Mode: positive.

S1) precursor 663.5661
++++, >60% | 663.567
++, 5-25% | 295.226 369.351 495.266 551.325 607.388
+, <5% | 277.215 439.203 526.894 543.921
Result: Likely formula C45H74O3 ([M+H]+, ion C45H75O3+). It comes off at 570 s.

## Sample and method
Organism: Ovis aries
Treatment: gestational BPA
Dose: low
Material: plasma
Dataset: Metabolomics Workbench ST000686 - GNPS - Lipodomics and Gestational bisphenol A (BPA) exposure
Keywords: Metabolomics Workbench, ST000686, MS analysis
